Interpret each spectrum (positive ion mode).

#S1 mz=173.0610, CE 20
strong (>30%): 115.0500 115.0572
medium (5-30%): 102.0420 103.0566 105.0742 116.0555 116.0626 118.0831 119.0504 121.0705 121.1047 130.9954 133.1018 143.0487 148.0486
No confident match or formula. Retention time: 0.7 min.

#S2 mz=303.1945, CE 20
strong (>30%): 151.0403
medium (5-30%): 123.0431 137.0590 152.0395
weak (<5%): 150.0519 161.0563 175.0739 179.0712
Ion formula probably C19H27O3+. This scan alone may not settle the call. Retention time: 1.8 min.

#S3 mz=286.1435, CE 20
strong (>30%): 107.0497 [C7H7O+]
medium (5-30%): 108.0521 115.0561 121.0263 121.0353 127.0501 137.0240 [C7H5O3+] 137.0615 143.0490 [C10H7O+] 145.0666 153.0201 157.0662 165.0258 175.0742 [C11H11O2+] 181.0932 189.0707 [C15H9+ (loss of C2H11NO3)] 194.0732 209.0922 213.0566 237.0850 258.0448 269.1194
Tentatively Coclaurine, COc1cc2c(cc1O)C(Cc1ccc(O)cc1)NCC2 or a related isomer (C17H19NO3, [M+H]+). Class: Isoquinolines and derivatives. (p = 0.68). Retention time: 0.3 min.
Candidates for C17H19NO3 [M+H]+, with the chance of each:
Coclaurine, COc1cc2c(cc1O)C(Cc1ccc(O)cc1)NCC2, p=0.36
COc1cc2c(cc1O)CCNC2Cc1ccc(O)cc1, p=0.30
COc1cc2c(cc1O)C(Cc1cccc(O)c1)NCC2, p=0.04
COc1c(O)ccc2c1C(Cc1ccc(O)cc1)NCC2, p=0.03
other, p=0.27

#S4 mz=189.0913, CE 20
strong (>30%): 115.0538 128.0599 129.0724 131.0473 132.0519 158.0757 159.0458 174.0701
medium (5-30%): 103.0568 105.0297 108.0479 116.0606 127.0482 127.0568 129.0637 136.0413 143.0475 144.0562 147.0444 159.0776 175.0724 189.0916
Ion formula C12H13O2+; adduct and structure open. This scan alone may not settle the call. Some main peaks are unassigned, so the spectrum may be mixed. Retention time: 0.4 min.

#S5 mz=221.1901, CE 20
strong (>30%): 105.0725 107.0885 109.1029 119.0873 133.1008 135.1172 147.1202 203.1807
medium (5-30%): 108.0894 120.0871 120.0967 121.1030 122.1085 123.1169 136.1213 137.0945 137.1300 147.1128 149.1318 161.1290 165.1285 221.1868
Ion formula C15H25O+; adduct and structure open. Some main peaks are unassigned, so the spectrum may be mixed. Retention time: 0.9 min.

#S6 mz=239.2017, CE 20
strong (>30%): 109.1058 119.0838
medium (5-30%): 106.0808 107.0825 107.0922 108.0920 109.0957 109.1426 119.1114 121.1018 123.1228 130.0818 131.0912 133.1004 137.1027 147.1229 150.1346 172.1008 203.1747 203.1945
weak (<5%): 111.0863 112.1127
Ion formula C15H27O2+; adduct and structure open. This scan alone may not settle the call. Some main peaks are unassigned, so the spectrum may be mixed. Retention time: 0.7 min.

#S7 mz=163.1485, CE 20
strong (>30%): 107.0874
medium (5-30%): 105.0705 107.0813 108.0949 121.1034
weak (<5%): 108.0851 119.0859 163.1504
Ion formula probably C12H19+. The call may need more than this one scan. Some main peaks are unassigned, so the spectrum may be mixed. Retention time: 0.9 min.

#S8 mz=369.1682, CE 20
strong (>30%): 151.0756 [C9H11O2+] 283.0962 [C17H15O4+ (loss of C5H10O)] 298.1206 [C18H18O4+•] 305.1177 [C20H17O3+ (loss of C2H8O2)] 320.1376
medium (5-30%): 188.0798 201.0894 203.1075 [C13H15O2+] 224.0815 224.0924 240.0814 241.0813 253.0814 254.0875 255.1020 [C16H15O3+] 268.0949 268.1096 [C17H16O3+•] 285.1048 289.1232 [C20H17O2+ (loss of C2H8O3)] 299.1280 [C18H19O4+ (loss of C4H6O)] 321.1189 336.1384
[M+H-H2O]+ of C22H26O6; best candidate, uncertain: eudesmin, COc1ccc(C2OCC3C(c4ccc(OC)c(OC)c4)OCC23)cc1OC. Class: Furanoid lignans. (p = 0.52). Retention time: 0.4 min.
Candidates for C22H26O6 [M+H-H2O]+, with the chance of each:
eudesmin, COc1ccc(C2OCC3C(c4ccc(OC)c(OC)c4)OCC23)cc1OC, p=0.52
other, p=0.48

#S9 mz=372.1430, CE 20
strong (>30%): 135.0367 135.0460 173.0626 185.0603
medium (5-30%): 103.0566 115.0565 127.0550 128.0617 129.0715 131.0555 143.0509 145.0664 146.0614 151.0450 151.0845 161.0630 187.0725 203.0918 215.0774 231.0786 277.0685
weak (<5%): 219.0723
Ion formula C20H22NO6+; adduct and structure open. Some main peaks are unassigned, so the spectrum may be mixed. Retention time: 0.6 min.

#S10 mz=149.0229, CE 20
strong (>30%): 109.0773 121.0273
Ion formula C8H5O3+; adduct and structure open. Possibly formed in the source. Retention time: 1.3 min.

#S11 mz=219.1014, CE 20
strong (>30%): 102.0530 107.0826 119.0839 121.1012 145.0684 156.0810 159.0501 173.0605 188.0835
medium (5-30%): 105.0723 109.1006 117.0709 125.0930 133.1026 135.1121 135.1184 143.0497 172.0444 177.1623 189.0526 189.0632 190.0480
Ion formula probably C13H15O3+. Some main peaks are unassigned, so the spectrum may be mixed. Retention time: 0.5 min.

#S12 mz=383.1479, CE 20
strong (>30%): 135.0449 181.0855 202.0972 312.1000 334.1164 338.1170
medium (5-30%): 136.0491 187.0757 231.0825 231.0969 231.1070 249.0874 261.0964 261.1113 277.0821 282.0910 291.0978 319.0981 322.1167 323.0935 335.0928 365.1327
Ion formula probably C22H23O6+. Retention time: 0.5 min.

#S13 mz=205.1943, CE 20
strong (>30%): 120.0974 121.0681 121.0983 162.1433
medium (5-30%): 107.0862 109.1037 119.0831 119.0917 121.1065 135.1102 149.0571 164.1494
Ion formula probably C15H25+. This scan alone may not settle the call. Some main peaks are unassigned, so the spectrum may be mixed. Retention time: 1.5 min.

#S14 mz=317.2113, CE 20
strong (>30%): 151.0399 [C8H7O3+]
medium (5-30%): 107.0481 [C7H7O+] 123.0518 149.0621 191.0983 193.0740
Ion formula probably C20H29O3+. (p = 0.81). Retention time: 1.8 min.

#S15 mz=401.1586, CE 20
strong (>30%): 135.0447 [C8H7O2+] 151.0759 [C9H11O2+] 173.0597 [C11H9O2+] 181.0872 185.0603 [C12H9O2+] 189.0908 [C12H13O2+] 219.1015 [C13H15O3+]
medium (5-30%): 129.0692 [C10H9+] 136.0510 [C8H8O2+•] 143.0506 145.0661 157.0669 166.0649 174.0673 [C11H10O2+•] 175.0764 [C11H11O2+] 187.0746 [C12H11O2+] 188.0833 [C12H12O2+•] 202.1016 203.0703 [C12H11O3+] 204.0781 [C12H12O3+•] 231.0986 322.1201 [C20H18O4+•]
[M+H]+ of C22H24O7; best candidate, uncertain: aschantin, COc1cc(C2OCC3C(c4ccc5c(c4)OCO5)OCC23)cc(OC)c1OC. Class: Furanoid lignans. (p = 0.58). Retention time: 0.4 min.
Candidates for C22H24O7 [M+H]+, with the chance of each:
aschantin, COc1cc(C2OCC3C(c4ccc5c(c4)OCO5)OCC23)cc(OC)c1OC, p=0.58
COc1ccc(C2OCC3C(c4ccc5c(c4)OCO5)OCC23)c(OC)c1OC, p=0.04
other, p=0.38

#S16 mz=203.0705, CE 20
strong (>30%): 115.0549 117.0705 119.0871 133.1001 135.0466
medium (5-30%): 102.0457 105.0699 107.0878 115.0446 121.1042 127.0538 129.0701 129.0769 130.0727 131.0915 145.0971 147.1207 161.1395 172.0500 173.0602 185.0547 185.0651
Ion formula C12H11O3+; adduct and structure open. Some main peaks are unassigned, so the spectrum may be mixed. Retention time: 0.5 min.

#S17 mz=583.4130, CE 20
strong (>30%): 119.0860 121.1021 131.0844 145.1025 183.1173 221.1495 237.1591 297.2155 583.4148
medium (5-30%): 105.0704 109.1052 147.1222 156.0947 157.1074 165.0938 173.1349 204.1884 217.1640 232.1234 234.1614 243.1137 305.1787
Ion formula C40H55O3+; adduct and structure open. Another ion of the same compound would help confirm this. Retention time: 2.6 min.

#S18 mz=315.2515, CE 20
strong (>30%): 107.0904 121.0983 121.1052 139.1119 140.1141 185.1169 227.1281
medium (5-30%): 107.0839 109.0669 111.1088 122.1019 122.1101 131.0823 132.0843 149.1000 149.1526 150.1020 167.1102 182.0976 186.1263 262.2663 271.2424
[M+H]+ of C18H34O4; best candidate, uncertain: Dibutyl sebacate, CCCCOC(=O)CCCCCCCCC(=O)OCCCC. Some main peaks are unassigned, so the spectrum may be mixed. Retention time: 2.3 min.

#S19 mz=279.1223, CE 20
strong (>30%): 145.0660 173.0606 [C11H9O2+] 188.0837 [C12H12O2+•] 189.0558 [C11H9O3+ (loss of C4H10O2)] 204.0779 [C12H12O3+•] 219.1011 [C13H15O3+ (loss of C2H4O2)] 231.1015 [C14H15O3+ (loss of CH4O2)]
medium (5-30%): 115.0549 [C9H7+] 117.0710 128.0602 143.0511 144.0569 [C10H8O+•] 157.0307 159.0815 [C11H11O+] 161.0614 187.0762 [C12H11O2+ (loss of C3H8O3)] 189.0873 198.0696 201.0570 205.0820 219.0908 232.1079
Likely formula C15H18O5 ([M+H]+, ion C15H19O5+). (p = 0.82). Retention time: 0.4 min.

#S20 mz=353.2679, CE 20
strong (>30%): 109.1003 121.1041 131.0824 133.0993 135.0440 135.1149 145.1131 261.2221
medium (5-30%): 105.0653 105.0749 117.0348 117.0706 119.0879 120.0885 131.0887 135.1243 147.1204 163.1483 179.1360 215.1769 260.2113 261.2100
Ion formula probably C21H37O4+. Some main peaks are unassigned, so the spectrum may be mixed. Retention time: 1.5 min.

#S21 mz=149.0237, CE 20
strong (>30%): 121.0277 [C7H5O2+ (loss of CO)]
medium (5-30%): 112.1449
Ion formula C8H5O3+; adduct and structure open. Possibly formed in the source. (p = 0.98). Retention time: 1.3 min.

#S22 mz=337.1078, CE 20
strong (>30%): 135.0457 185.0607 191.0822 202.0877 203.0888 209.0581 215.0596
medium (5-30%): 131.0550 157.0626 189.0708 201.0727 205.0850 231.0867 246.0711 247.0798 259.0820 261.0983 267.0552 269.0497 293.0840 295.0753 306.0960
Ion formula C20H17O5+; adduct and structure open. This scan alone may not settle the call. Some main peaks are unassigned, so the spectrum may be mixed. Retention time: 0.6 min.

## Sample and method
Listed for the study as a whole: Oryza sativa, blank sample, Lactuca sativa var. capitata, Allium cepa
Acquired on: Waters Xevo G2 Q-Tof
This injection: organism: Lindera praecox; tissue: leaf, stem
Study: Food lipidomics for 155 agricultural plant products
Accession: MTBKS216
